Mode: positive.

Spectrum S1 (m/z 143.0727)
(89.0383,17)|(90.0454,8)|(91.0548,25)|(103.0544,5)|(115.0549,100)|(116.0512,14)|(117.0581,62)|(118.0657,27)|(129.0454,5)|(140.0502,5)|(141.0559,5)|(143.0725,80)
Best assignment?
Fragments with one fitting formula: 115.0549 C9H7+, 103.0544 C8H7+, 91.0548 C7H7+, 89.0383 C7H5+. Possible markers: 91.0548 (benzyl or tropylium). tR 1.0 min.

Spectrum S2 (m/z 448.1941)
(216.1135,5) "C12H14N3O+"|(230.0956,6)|(259.1182,100)|(260.1202,12)|(284.1195,8)|(301.1418,10)|(302.1237,33) "C14H16N5O3+"|(303.1242,10)|(406.1685,19)|(407.1741,10)|(448.1910,41) "C19H26N7O6+ precursor"
Best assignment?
Tentatively NC1=NC2NCC(CNc3ccc(C(=O)NC(CCC(=O)O)C(=O)O)cc3)NC2C(=O)N1 (C19H25N7O6, [M+H]+). tR 2.0 min.
Candidates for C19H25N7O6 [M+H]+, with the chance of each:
- NC1=NC2NCC(CNc3ccc(C(=O)NC(CCC(=O)O)C(=O)O)cc3)NC2C(=O)N1, p=60%
- none of these, p=40%

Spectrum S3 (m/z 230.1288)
(107.0423,5)|(117.0689,7)|(159.0665,10)|(160.0743,8)|(171.0727,7)|(173.0732,5)|(188.0824,5) "C10H10N3O+"|(188.1072,5) "C12H14NO+"|(213.1016,34) "C13H13N2O+"|(214.0994,5) "C12H12N3O+"|(230.1289,100) "C13H16N3O+ precursor"
What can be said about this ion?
Tentative composition C13H16N3O+. This spectrum alone may not be enough to confirm it. tR 3.1 min.

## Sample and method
Source given for the study: food metagenome
MS platform: maXis
Preparation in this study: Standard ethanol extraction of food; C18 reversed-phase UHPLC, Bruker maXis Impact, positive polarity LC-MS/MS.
Sample metadata: material: White_potato_french_fries_NS_as_to_from_fresh_or_frozen; method: C18 RP-UHPLC, maXis Impact, positive LC-MS/MS; extract: ethanol
Project: GFOP - Food - Plate13 complex
